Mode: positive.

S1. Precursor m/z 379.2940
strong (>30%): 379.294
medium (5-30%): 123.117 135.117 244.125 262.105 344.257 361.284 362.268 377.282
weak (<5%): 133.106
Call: Tentative composition C22H39N2O3+. Elutes at 309 s.

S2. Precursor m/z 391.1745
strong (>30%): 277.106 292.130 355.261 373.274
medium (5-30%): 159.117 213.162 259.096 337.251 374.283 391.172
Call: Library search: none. No confident formula. By mass alone: 159.117 C12H15+. Elutes at 309 s.

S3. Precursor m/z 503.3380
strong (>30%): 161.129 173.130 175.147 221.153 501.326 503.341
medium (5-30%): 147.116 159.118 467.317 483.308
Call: Composition C30H47O6+; not identified further. A better scan would help confirm this. Elutes at 309 s.

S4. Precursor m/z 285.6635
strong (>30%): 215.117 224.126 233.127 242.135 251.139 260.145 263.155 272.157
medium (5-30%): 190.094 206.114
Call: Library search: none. No confident formula. Elutes at 310 s.

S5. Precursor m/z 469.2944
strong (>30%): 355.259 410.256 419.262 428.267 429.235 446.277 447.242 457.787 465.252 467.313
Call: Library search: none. No confident formula. Elutes at 313 s.

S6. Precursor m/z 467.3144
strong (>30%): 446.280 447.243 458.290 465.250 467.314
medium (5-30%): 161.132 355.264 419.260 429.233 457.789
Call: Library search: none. No confident formula. Elutes at 314 s.

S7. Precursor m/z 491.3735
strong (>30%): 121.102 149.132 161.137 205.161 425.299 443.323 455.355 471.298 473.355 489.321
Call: Tentative composition C30H51O5+. Elutes at 314 s.

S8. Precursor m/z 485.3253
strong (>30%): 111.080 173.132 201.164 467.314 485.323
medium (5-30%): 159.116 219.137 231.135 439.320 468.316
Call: Likely formula C30H44O5 ([M+H]+, ion C30H45O5+). (p = 0.78). Elutes at 315 s.
Peak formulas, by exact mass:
111.080: C7H11O+
159.116: C12H15+
173.132: C13H17+
201.164: C15H21+
219.137: C14H19O2+
231.135: C15H19O2+
439.320: C29H43O3+ (CH2O2 lost)
467.314: C30H43O4+ (H2O lost)
485.323: precursor

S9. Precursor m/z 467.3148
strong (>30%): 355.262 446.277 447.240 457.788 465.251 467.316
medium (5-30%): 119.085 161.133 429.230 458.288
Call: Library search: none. No confident formula. By mass alone: 119.085 C9H11+. Elutes at 315 s.

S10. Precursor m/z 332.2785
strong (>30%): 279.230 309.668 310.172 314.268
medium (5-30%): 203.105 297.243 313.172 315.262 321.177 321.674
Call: Tentative composition C18H38NO4+. Elutes at 315 s.

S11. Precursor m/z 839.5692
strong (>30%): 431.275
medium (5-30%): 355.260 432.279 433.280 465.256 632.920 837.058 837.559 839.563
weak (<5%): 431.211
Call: Tentative composition C48H80NaO10+. A better scan would help confirm this. (p = 0.87). Elutes at 316 s.
Peak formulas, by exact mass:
465.256: C27H38NaO5+

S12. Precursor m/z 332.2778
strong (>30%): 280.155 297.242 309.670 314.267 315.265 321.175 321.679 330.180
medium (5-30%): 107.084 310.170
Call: Tentative composition C18H38NO4+. Much of the strong signal is not assigned to this ion. Elutes at 317 s.

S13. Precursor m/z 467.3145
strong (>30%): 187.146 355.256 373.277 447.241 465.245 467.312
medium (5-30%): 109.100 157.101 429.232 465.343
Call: Tentative composition C30H43O4+. Elutes at 317 s.

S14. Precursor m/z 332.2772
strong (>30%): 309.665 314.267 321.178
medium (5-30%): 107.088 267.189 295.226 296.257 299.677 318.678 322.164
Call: Tentative composition C18H38NO4+. Much of the strong signal is not assigned to this ion. Elutes at 318 s.

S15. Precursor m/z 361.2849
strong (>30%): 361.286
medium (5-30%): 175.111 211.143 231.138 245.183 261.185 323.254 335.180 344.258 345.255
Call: Tentative composition C22H37N2O2+. A better scan would help confirm this. Elutes at 319 s.

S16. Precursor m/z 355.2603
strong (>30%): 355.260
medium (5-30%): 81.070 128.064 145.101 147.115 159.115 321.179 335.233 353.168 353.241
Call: Composition C24H35O2+; not identified further. A better scan would help confirm this. Elutes at 320 s.

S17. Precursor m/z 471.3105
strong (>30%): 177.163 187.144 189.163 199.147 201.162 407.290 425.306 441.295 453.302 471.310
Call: Likely formula C29H42O5 ([M+H]+, ion C29H43O5+). (p = 0.86). Elutes at 320 s.
Peak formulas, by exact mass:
177.163: C13H21+
189.163: C14H21+
199.147: C15H19+
201.162: C15H21+
407.290: C28H39O2+ (CH2O2 + H2O lost)
425.306: C28H41O3+ (CH2O2 lost)
441.295: C28H41O4+ (CH2O lost)
471.310: precursor

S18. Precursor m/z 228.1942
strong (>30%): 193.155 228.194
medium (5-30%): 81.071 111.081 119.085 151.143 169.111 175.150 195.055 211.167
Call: Tentative composition C13H26NO2+. Elutes at 321 s.

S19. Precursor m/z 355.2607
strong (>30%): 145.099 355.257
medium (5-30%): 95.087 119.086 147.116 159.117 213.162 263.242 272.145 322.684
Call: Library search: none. No confident formula. By mass alone: 159.117 C12H15+, 119.086 C9H11+. Elutes at 321 s.

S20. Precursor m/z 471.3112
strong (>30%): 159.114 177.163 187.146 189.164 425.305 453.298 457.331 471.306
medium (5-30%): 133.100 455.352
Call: Tentative composition C29H43O5+. (p = 0.55). Elutes at 322 s.
Peak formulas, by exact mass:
133.100: C10H13+
177.163: C13H21+
187.146: C14H19+
189.164: C14H21+
425.305: C28H41O3+ (CH2O2 lost)
453.298: C29H41O4+ (H2O lost)
471.306: precursor

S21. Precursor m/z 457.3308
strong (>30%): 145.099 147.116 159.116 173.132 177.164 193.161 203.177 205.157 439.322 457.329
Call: Tentative composition C29H45O4+. (p = 0.58). Elutes at 323 s.
Peak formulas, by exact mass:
147.116: C11H15+
159.116: C12H15+
173.132: C13H17+
177.164: C13H21+
203.177: C15H23+
205.157: C14H21O+
439.322: C29H43O3+ (H2O lost)
457.329: precursor

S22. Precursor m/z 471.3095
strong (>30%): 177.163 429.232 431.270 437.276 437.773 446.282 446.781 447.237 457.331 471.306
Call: Tentative composition C29H43O5+. A better scan would help confirm this. Much of the strong signal is not assigned to this ion. Elutes at 323 s.

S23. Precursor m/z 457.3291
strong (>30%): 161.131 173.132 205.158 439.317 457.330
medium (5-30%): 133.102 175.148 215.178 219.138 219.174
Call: Likely formula C29H44O4 ([M+H]+, ion C29H45O4+). (p = 0.72). Elutes at 324 s.
Peak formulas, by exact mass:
133.102: C10H13+
161.131: C12H17+
173.132: C13H17+
175.148: C13H19+
205.158: C14H21O+
215.178: C16H23+
219.138: C14H19O2+
219.174: C15H23O+
439.317: C29H43O3+ (H2O lost)
457.330: precursor

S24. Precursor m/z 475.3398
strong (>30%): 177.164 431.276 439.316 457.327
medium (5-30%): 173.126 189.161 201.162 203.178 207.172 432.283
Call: Tentative composition C29H47O5+. (p = 0.84). Elutes at 324 s.
Peak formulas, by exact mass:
177.164: C13H21+
189.161: C14H21+
201.162: C15H21+
203.178: C15H23+
207.172: C14H23O+
431.276: C26H39O5+ (C3H8 lost)
439.316: C29H43O3+ (2 H2O lost)
457.327: C29H45O4+ (H2O lost)

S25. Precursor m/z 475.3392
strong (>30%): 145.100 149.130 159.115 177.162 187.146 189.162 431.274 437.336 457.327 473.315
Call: Tentative composition C29H47O5+. (p = 0.84). Elutes at 325 s.
Peak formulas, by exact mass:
145.100: C11H13+
159.115: C12H15+
177.162: C13H21+
187.146: C14H19+
189.162: C14H21+
431.274: C26H39O5+ (C3H8 lost)
457.327: C29H45O4+ (H2O lost)

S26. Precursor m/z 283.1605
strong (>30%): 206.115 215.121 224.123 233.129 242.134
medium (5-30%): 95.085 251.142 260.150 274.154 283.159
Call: Tentative composition C12H24N2NaO4+. A better scan would help confirm this. Elutes at 325 s.

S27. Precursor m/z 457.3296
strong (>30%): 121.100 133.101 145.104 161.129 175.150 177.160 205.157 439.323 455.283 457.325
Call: Composition C29H45O4+; not identified further. Elutes at 326 s.

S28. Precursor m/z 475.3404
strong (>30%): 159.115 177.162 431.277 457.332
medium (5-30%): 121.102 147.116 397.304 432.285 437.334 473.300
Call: Tentative composition C29H47O5+. (p = 0.81). Elutes at 326 s.
Peak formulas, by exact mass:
147.116: C11H15+
159.115: C12H15+
177.162: C13H21+
431.277: C26H39O5+ (C3H8 lost)
457.332: C29H45O4+ (H2O lost)

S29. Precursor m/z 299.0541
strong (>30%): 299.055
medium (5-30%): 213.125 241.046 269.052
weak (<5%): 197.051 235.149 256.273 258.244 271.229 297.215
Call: Tentative composition C16H11O6+. A better scan would help confirm this. Elutes at 327 s.

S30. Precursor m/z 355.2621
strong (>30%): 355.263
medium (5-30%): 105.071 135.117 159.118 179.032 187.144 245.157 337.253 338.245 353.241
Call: Tentative composition C24H35O2+. Elutes at 327 s.

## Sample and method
Species: Mus musculus
Acquired on: maXis
Sample: extract: ethanol-water (9:1); strain: C57Bl/6; antibiotics: none; time: 2 months; material: feces; treatment: normal chow diet; method: reverse phase C18, ESI positive, maXis Impact HD
Dataset: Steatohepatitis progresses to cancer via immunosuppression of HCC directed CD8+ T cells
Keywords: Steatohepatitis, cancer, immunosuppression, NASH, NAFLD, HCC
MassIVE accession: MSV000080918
